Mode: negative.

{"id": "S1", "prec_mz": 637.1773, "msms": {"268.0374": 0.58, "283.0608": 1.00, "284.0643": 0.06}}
[M+HCOO]- of C28H32O14; probably Biochanin A 7-O-rutinoside, COc1ccc(-c2coc3cc(OC4OC(COC5OC(C)C(O)C(O)C5O)C(O)C(O)C4O)cc(O)c3c2=O)cc1 or a near isomer.
Peaks:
  268.0374: C15H8O5-•
  283.0608: C16H11O5-

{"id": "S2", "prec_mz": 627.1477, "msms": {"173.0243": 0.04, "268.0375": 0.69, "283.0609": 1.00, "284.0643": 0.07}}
Best ion formula, uncertain: C28H32ClO14-.
Candidates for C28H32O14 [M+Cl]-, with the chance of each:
  Biochanin A 7-O-rutinoside, COc1ccc(-c2coc3cc(OC4OC(COC5OC(C)C(O)C(O)C5O)C(O)C(O)C4O)cc(O)c3c2=O)cc1, p=30%
  something else, p=70%
Peaks:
  268.0375: C15H8O5-•
  283.0609: C16H11O5-

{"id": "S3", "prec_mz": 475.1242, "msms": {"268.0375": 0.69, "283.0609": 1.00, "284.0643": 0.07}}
Ion formula C23H23O11-; adduct and structure open.
Peaks:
  268.0375: C15H8O5-•
  283.0609: C16H11O5-

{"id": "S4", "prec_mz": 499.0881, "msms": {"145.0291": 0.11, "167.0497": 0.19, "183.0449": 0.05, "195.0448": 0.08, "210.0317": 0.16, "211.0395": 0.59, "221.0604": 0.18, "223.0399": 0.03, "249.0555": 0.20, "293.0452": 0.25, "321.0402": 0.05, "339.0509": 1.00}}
Best ion formula, uncertain: C24H19O12-.
Candidates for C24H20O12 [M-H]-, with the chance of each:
  O=C(O)c1cc2c(OC3OC(CO)C(O)C(O)C3O)c(-c3ccc(O)cc3)oc3cc(=O)cc(o1)c32, p=35%
  something else, p=65%
Peaks:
  145.0291: C9H5O2-
  167.0497: C12H7O-
  183.0449: C12H7O2-
  195.0448: C13H7O2-
  211.0395: C13H7O3-
  221.0604: C15H9O2-
  249.0555: C16H9O3-
  293.0452: C17H9O5-
  339.0509: C18H11O7-

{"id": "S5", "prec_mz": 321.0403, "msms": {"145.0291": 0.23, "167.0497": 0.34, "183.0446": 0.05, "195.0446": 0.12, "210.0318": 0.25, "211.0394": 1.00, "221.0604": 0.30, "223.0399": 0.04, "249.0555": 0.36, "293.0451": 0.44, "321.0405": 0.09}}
Ion C18H9O6-, likely [M-H]- of C18H10O6; structure open.

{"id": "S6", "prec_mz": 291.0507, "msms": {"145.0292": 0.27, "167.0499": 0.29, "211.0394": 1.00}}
Best ion formula, uncertain: C14H11O7-.
Candidates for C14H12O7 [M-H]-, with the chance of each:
  CC(=O)CC(O)c1coc2cc(O)cc(C(=O)O)c2c1=O, p=37%
  something else, p=63%
Peaks:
  145.0292: C9H5O2-
  167.0499: C12H7O-
  211.0394: C13H7O3-

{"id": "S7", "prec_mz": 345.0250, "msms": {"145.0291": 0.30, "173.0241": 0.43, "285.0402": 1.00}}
Best ion formula, uncertain: C16H9O9-.
Peaks:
  145.0291: C9H5O2-

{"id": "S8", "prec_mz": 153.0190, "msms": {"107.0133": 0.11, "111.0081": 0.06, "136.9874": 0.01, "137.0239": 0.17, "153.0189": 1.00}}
Ion formula C7H5O4-; adduct and structure open.
Peaks:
  111.0081: C5H3O3-
  153.0189: C7H5O4- precursor

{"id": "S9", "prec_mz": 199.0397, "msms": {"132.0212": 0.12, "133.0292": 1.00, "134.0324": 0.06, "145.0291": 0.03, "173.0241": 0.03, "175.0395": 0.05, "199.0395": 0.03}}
Best ion formula, uncertain: C12H7O3-.
Peaks:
  133.0292: C8H5O2-
  199.0395: C12H7O3- precursor

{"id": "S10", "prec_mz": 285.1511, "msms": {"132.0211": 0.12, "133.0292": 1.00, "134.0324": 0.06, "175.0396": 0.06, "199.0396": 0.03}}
Best ion formula, uncertain: C18H21O3-.
Peaks:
  133.0292: C8H5O2-
  175.0396: C10H7O3-

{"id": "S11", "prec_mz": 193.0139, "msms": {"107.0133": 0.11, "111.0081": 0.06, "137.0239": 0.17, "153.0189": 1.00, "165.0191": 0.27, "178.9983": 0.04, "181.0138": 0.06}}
Best ion formula, uncertain: C9H5O5-.
Candidates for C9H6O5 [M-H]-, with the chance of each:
  6,7,8-trihydroxycoumarin, O=c1ccc2cc(O)c(O)c(O)c2o1, p=14%
  3,4,6-trihydroxychromen-2-one, O=c1oc2ccc(O)cc2c(O)c1O, p=3%
  something else, p=83%
Peaks:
  111.0081: C5H3O3-
  137.0239: C7H5O3-
  165.0191: C8H5O4-

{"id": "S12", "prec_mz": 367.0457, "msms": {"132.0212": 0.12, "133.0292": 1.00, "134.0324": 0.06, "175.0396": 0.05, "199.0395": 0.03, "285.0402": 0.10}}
Best ion formula, uncertain: C19H11O8-.
Candidates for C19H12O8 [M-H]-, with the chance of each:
  O=C(O)c1coc2cccc(OCOc3cccc4occ(C(=O)O)c34)c12, p=12%
  something else, p=88%
Peaks:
  133.0292: C8H5O2-
  285.0402: C15H9O6-

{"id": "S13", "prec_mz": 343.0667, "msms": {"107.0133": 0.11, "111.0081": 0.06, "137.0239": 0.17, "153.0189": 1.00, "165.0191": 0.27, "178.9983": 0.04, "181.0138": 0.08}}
Best ion formula, uncertain: C14H15O10-.
Peaks:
  111.0081: C5H3O3-
  137.0239: C7H5O3-
  153.0189: C7H5O4-
  165.0191: C8H5O4-
  181.0138: C8H5O5-

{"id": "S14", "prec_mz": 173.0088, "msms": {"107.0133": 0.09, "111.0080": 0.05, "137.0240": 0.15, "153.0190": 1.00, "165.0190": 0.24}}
Best ion formula, uncertain: C6H5O6-. Some main peaks are unassigned, so the spectrum may be mixed.

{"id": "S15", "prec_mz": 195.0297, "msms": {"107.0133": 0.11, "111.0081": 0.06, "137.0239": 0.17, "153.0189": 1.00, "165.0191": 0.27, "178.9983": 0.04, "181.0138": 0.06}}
Best ion formula, uncertain: C9H7O5-.
Candidates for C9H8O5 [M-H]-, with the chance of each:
  Phyllostine acetate, CC(=O)OCC1=CC(=O)C2OC2C1=O, p=12%
  3-hydroxy-2,3-dihydro-1,4-benzodioxine-5-carboxylic acid, O=C(O)c1cccc2c1OC(O)CO2, p=7%
  (4-methoxy-3,6-dioxocyclohexa-1,4-dien-1-yl) acetate, COC1=CC(=O)C(OC(C)=O)=CC1=O, p=5%
  something else, p=76%
Peaks:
  111.0081: C5H3O3-
  137.0239: C7H5O3-
  153.0189: C7H5O4-
  165.0191: C8H5O4-
  181.0138: C8H5O5-

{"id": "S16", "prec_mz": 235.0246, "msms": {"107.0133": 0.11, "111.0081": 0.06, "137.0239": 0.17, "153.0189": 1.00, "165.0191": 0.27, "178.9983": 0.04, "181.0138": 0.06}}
Best ion formula, uncertain: C11H7O6-.
Candidates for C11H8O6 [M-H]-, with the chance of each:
  2-hydroxy-3-[(Z)-4-oxobut-2-enoyl]oxybenzoic acid, O=CC=CC(=O)Oc1cccc(C(=O)O)c1O, p=5%
  O=c1ccoc(-c2c(O)cc(O)c(O)c2O)c1 (in silico), p=5%
  something else, p=90%
Peaks:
  111.0081: C5H3O3-
  137.0239: C7H5O3-
  153.0189: C7H5O4-
  165.0191: C8H5O4-
  181.0138: C8H5O5-

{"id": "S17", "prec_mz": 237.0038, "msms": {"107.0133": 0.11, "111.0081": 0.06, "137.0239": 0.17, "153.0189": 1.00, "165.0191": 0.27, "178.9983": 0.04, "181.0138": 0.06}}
Best ion formula, uncertain: C10H5O7-.
Peaks:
  137.0239: C7H5O3-
  153.0189: C7H5O4-
  165.0191: C8H5O4-
  181.0138: C8H5O5-

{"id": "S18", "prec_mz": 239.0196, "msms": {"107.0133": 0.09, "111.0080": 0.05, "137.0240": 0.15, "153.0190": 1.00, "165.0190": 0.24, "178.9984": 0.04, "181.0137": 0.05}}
Best ion formula, uncertain: C10H7O7-.
Candidates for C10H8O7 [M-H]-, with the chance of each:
  3,4,7-trihydroxy-3,4-dihydro-1,6-benzodioxocine-2,5-dione, O=C1Oc2cccc(O)c2OC(=O)C(O)C1O, p=20%
  something else, p=80%
Peaks:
  111.0080: C5H3O3-
  137.0240: C7H5O3-
  153.0190: C7H5O4-
  165.0190: C8H5O4-
  181.0137: C8H5O5-

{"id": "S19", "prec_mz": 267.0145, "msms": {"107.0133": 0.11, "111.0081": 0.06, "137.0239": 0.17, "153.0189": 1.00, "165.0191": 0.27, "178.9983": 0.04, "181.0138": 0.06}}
Best ion formula, uncertain: C11H7O8-.
Candidates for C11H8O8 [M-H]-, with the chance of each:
  COC1=C(O)C(=O)c2c(O)c(O)c(O)c(O)c2C1=O, p=42%
  something else, p=58%
Peaks:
  111.0081: C5H3O3-
  137.0239: C7H5O3-
  153.0189: C7H5O4-
  165.0191: C8H5O4-
  181.0138: C8H5O5-

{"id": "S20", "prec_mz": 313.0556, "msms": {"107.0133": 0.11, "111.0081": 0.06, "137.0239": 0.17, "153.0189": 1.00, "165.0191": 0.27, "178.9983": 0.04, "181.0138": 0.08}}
Ion C13H13O9-, likely [M-H]- of C13H14O9; structure open.
Peaks:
  111.0081: C5H3O3-
  137.0239: C7H5O3-
  153.0189: C7H5O4-
  165.0191: C8H5O4-
  181.0138: C8H5O5-

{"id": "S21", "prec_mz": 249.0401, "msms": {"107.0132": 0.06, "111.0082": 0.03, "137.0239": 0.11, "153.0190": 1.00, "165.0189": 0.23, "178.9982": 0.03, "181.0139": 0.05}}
Best ion formula, uncertain: C12H9O6-.
Candidates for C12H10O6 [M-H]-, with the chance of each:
  5-ethenyl-6-(furan-2-yloxy)benzene-1,2,3,4-tetrol, C=Cc1c(O)c(O)c(O)c(O)c1Oc1ccco1, p=14%
  (4-acetyloxy-3-oxo-1-benzofuran-6-yl) acetate, CC(=O)Oc1cc2c(c(OC(C)=O)c1)C(=O)CO2, p=4%
  (4-acetyloxy-2,5-diformylphenyl) acetate, CC(=O)Oc1cc(C=O)c(OC(C)=O)cc1C=O, p=4%
  something else, p=78%
Peaks:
  137.0239: C7H5O3-
  153.0190: C7H5O4-
  165.0189: C8H5O4-
  181.0139: C8H5O5-

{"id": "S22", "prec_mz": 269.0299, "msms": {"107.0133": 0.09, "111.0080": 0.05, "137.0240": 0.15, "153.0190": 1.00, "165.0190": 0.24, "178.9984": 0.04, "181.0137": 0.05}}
Best ion formula, uncertain: C11H9O8-.
Peaks:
  111.0080: C5H3O3-
  137.0240: C7H5O3-
  153.0190: C7H5O4-
  165.0190: C8H5O4-
  181.0137: C8H5O5-

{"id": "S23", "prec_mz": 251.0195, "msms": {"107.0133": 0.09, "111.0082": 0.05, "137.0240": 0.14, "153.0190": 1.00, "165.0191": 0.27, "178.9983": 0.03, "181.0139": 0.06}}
Best ion formula, uncertain: C11H7O7-.
Candidates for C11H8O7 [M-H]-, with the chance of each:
  4-(2,5-dihydroxybenzoyl)oxy-4-oxobut-2-enoic acid, O=C(O)C=CC(=O)OC(=O)c1cc(O)ccc1O, p=9%
  CC(=O)Oc1c(O)c(O)c2ccc(=O)oc2c1O (in silico), p=5%
  something else, p=86%
Peaks:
  111.0082: C5H3O3-
  137.0240: C7H5O3-
  153.0190: C7H5O4-
  165.0191: C8H5O4-
  181.0139: C8H5O5-

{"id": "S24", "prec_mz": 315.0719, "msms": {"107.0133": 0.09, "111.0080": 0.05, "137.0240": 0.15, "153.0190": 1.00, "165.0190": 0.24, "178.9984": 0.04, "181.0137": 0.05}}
Ion C13H15O9-, likely [M-H]- of C13H16O9; structure open.
Candidates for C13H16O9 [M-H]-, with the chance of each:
  2,3-dihydroxybenzoic acid 3-O-glucoside, O=C(O)c1cccc(OC2OC(CO)C(O)C(O)C2O)c1O, p=14%
  Protocatechuic acid 4-O-beta-glucoside, O=C(O)c1ccc(OC2OC(CO)C(O)C(O)C2O)c(O)c1, p=4%
  Gentisoyl glucoside, O=C(OC1OC(CO)C(O)C(O)C1O)c1cc(O)ccc1O, p=4%
  1-(3,4-dihydroxybenzoyl)-glucopyranose, O=C(OC1OC(CO)C(O)C(O)C1O)c1ccc(O)c(O)c1, p=3%
  something else, p=75%
Peaks:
  111.0080: C5H3O3-
  137.0240: C7H5O3-
  153.0190: C7H5O4-
  165.0190: C8H5O4-
  181.0137: C8H5O5-

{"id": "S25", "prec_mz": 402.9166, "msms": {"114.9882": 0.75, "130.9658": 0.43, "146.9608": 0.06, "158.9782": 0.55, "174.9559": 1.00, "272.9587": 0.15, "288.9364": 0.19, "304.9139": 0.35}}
Reads as inorganic or metal-containing ion.
